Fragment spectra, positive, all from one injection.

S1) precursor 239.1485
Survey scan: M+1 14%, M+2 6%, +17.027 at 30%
very strong [over 50%]: 89.060 [C4H9O2+]
strong [20 to 50%]: 133.086 [C6H13O3+]
medium [5 to 20%]: 95.050 [C6H7O+]; 136.818
Which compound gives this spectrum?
Tentatively pentaethylene glycol, OCCOCCOCCOCCOCCO (C10H22O6, [M+H]+). Retention 53 s. Collision energy 50.
Chance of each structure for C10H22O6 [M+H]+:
  59% pentaethylene glycol, OCCOCCOCCOCCOCCO
  41% not listed

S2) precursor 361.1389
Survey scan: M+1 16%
very strong [over 50%]: 301.118 [C16H17N2O4+ (C2H4O2 lost)]; 361.139 [precursor]
strong [20 to 50%]: 227.082 [C13H11N2O2+]; 229.096 [C13H13N2O2+]; 241.096 [C14H13N2O2+]; 255.113 [C15H15N2O2+]; 285.087 [C15H13N2O4+ (C3H8O2 lost)]; 286.094 [C15H14N2O4+•]; 287.102 [C15H15N2O4+ (C3H6O2 lost)]
medium [5 to 20%]: 214.075
What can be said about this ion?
Likely formula C18H20N2O6 ([M+H]+, ion C18H21N2O6+). Retention 54 s. Collision energy 50.

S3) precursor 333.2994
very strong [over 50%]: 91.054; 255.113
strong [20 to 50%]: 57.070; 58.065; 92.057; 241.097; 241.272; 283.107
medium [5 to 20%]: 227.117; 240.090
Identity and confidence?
Composition C19H41O4+; not identified further. This scan alone may not settle the call. Much of the strong signal is not assigned to this ion. The spectrum may be mixed. Retention 54 s. Collision energy 50.

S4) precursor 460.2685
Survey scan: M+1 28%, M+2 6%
very strong [over 50%]: 119.085 [C9H11+]
strong [20 to 50%]: 107.085 [C8H11+]; 135.080 [C9H11O+]
medium [5 to 20%]: 69.033 [C4H5O+]
weak [up to 5%]: 55.054; 83.049; 85.028; 91.054 [C7H7+]; 111.044; 129.055
What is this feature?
Tentative composition C26H38NO6+. This scan alone may not settle the call. Retention 54 s. Collision energy 50.

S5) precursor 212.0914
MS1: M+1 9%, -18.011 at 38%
very strong [over 50%]: 58.065 [C3H8N+]; 152.070 [C8H10NO2+ (C2H4O2 lost)]
strong [20 to 50%]: 97.065 [C6H9O+]; 124.076 [C7H10NO+ (C3H4O3 lost)]; 166.087 [C9H12NO2+ (CH2O2 lost)]; 194.081 [C10H12NO3+ (H2O lost)]; 212.092 [precursor]
medium [5 to 20%]: 67.054 [C5H7+]; 120.045 [C7H6NO+ (C3H8O3 lost)]; 162.055 [C9H8NO2+ (CH6O2 lost)]
Which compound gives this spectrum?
Likely formula C10H13NO4 ([M+H]+, ion C10H14NO4+). Retention 56 s. Collision energy 50.

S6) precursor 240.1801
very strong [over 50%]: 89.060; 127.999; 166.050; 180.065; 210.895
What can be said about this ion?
Composition C10H26NO5+; not identified further. This scan alone may not settle the call. Much of the strong signal is not assigned to this ion. The spectrum may be mixed. Retention 56 s. Collision energy 50.

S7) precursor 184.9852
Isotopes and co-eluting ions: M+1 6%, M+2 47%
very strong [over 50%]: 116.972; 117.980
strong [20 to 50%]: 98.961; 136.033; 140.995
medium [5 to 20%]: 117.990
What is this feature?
Likely inorganic or metal-containing ion. Retention 56 s. Collision energy 50.

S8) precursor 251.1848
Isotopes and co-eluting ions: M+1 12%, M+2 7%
very strong [over 50%]: 59.049 [C3H7O+]
medium [5 to 20%]: 57.034 [C3H5O+]; 117.091 [C6H13O2+]; 120.887; 204.101
Annotation?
Likely Tetrapropylene glycol, CC(O)COC(C)COC(C)COC(C)CO (C12H26O5, [M+H]+). Class: Organooxygen compounds. Retention 56 s. Collision energy 50.
Chance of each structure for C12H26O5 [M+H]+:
  71% Tetrapropylene glycol, CC(O)COC(C)COC(C)COC(C)CO
  4% CC(O)COC(C)COCC(C)OCC(C)O
  25% not listed

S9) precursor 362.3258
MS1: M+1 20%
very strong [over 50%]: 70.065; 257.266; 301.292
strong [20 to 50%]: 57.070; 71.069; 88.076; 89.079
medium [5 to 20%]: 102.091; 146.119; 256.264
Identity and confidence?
Likely formula C20H44NO4 ([M]+, ion C20H44NO4+). Much of the strong signal is not assigned to this ion. Retention 56 s. Collision energy 50.

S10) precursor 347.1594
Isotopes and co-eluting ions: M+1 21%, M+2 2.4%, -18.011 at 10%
very strong [over 50%]: 255.112 [C15H15N2O2+ (C3H8O3 lost)]
strong [20 to 50%]: 213.102 [C13H13N2O+]; 227.118 [C14H15N2O+]; 241.097 [C14H13N2O2+]; 273.124 [C15H17N2O3+ (C3H6O2 lost)]; 287.103 [C15H15N2O4+ (C3H8O lost)]; 287.140; 297.122; 301.117 [C16H17N2O4+ (C2H6O lost)]
medium [5 to 20%]: 315.135 [C17H19N2O4+ (CH4O lost)]
What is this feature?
Likely formula C18H22N2O5 ([M+H]+, ion C18H23N2O5+). Retention 57 s. Collision energy 50.

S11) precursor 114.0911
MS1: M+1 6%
very strong [over 50%]: 114.091 [precursor]
medium [5 to 20%]: 44.049 [C2H6N+ (C4H6O lost)]
weak [up to 5%]: 42.034 [C2H4N+ (C4H8O lost)]; 44.013 [CH2NO+ (C5H10 lost)]; 55.054 [C4H7+ (C2H5NO lost)]; 68.049 [C4H6N+ (C2H6O lost)]; 69.070 [C5H9+ (CH3NO lost)]; 79.054 [C6H7+ (H2O + NH3 lost)]; 96.081 [C6H10N+ (H2O lost)]; 97.065 [C6H9O+ (NH3 lost)]
Best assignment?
Likely Caprolactam, OC1=NCCCCC1 (C6H11NO, [M+H]+). Class: Lactams. Retention 59 s. Collision energy 50.
Chance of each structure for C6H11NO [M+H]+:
  80% Caprolactam, OC1=NCCCCC1
  9% Cyclohexanone oxime, ON=C1CCCCC1
  11% not listed

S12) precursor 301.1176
very strong [over 50%]: 241.098; 255.113 [C15H15N2O2+ (CH2O2 lost)]
strong [20 to 50%]: 227.084; 227.118 [C14H15N2O+ (C2H2O3 lost)]
medium [5 to 20%]: 283.108 [C16H15N2O3+ (H2O lost)]
Best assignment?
Likely formula C16H16N2O4 ([M+H]+, ion C16H17N2O4+). The spectrum may be mixed. Retention 60 s. Collision energy 50.
Chance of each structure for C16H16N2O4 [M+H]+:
  5% C=CCc1c(OCC(=O)O)ccc2ncn(CC=C)c(=O)c12
  4% C=CC1=C(C)C(=CC2=NC(=O)C(CCC(=O)O)=C2C)NC1=O
  4% C=CCc1c(OCC(=O)O)ccc2nc3n(c(=O)c12)CCC3
  4% COc1ccc2[nH]c3c(c2c1)CCN1C(=O)CCC31C(=O)O
  83% not listed

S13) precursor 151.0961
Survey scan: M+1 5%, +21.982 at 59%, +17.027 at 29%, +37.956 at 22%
very strong [over 50%]: 45.033 [C2H5O+]
strong [20 to 50%]: 89.060 [C4H9O2+ (C2H6O2 lost)]
medium [5 to 20%]: 42.034
weak [up to 5%]: 43.059; 68.982; 128.019
Which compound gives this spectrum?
Tentatively Triethylene glycol, OCCOCCOCCO (C6H14O4, [M+H]+). Class: Organooxygen compounds. Retention 60 s. Collision energy 50.
Chance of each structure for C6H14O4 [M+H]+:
  55% Triethylene glycol, OCCOCCOCCO
  45% not listed

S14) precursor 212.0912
very strong [over 50%]: 124.076 [C7H10NO+ (C3H4O3 lost)]; 152.070 [C8H10NO2+ (C2H4O2 lost)]; 166.087 [C9H12NO2+ (CH2O2 lost)]
strong [20 to 50%]: 58.065 [C3H8N+]; 126.910; 212.092 [precursor]
Identity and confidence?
Likely formula C10H13NO4 ([M+H]+, ion C10H14NO4+). The spectrum may be mixed. Retention 61 s. Collision energy 50.

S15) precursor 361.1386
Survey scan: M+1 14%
very strong [over 50%]: 255.112 [C15H15N2O2+]; 273.124 [C15H17N2O3+ (C3H4O3 lost)]
strong [20 to 50%]: 60.972; 119.081 [C4H11N2O2+]; 194.806; 200.093; 268.785; 283.107 [C16H15N2O3+ (C2H6O3 lost)]; 301.118 [C16H17N2O4+ (C2H4O2 lost)]
Annotation?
Tentative composition C18H21N2O6+. This scan alone may not settle the call. Retention 61 s. Collision energy 50.

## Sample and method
Acquired on: Thermo Orbitrap Exploris 240
Run type: pooled QC
Run details: chromatography: HILIC; Atlantis Premier BEH Z-HILIC (100 x 2.1mm, 1.7um); material: Red blood cells
Data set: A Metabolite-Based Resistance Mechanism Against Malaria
